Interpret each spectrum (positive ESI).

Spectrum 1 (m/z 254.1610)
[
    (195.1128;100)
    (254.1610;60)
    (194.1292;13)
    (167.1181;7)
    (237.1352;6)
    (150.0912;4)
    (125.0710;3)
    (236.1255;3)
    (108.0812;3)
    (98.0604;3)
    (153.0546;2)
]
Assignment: [M+H]+ of C11H19N5O2; a weak lead is Verpacamide A, NC(N)=NCCCC1NC(=O)C2CCCN2C1=O or something close to it. Likely class: Carboxylic acids and derivatives. (p = 0.59). Elutes at 1.0 min.
Chance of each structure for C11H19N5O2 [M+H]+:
0.59 Verpacamide A, NC(N)=NCCCC1NC(=O)C2CCCN2C1=O
0.41 something else

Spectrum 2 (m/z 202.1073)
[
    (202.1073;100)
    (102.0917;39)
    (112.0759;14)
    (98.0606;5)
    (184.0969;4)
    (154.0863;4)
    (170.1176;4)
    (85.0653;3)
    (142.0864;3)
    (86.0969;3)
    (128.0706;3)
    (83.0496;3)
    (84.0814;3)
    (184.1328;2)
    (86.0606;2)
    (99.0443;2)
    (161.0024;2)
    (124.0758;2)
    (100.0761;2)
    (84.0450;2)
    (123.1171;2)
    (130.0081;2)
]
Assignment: Tentative composition C9H16NO4+. The call may need more than this one scan. (p = 0.79). Elutes at 0.9 min.

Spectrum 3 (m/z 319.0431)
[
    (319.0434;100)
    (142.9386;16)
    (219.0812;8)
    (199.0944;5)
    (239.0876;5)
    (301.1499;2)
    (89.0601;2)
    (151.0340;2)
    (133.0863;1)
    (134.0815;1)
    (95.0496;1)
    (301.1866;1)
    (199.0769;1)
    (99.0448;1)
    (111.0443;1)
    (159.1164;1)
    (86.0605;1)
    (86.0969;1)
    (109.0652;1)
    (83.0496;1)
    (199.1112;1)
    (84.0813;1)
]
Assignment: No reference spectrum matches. No confident formula. Mass differences fit SO3 to 239.0876. Fragments with one fitting formula: 134.0815 C5H12NO3+, 133.0863 C6H13O3+, 111.0443 C6H7O2+, 109.0652 C7H9O+, 95.0496 C6H7O+, 89.0601 C4H9O2+, 86.0969 C5H12N+, 86.0605 C4H8NO+. Elutes at 1.1 min.

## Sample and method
Source given for the study: environmental samples
MS platform: Q Exactive
Preparation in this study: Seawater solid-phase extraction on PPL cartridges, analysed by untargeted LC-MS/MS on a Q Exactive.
Extract: PPL solid-phase extraction
Material: coastal sea water DOM
Title: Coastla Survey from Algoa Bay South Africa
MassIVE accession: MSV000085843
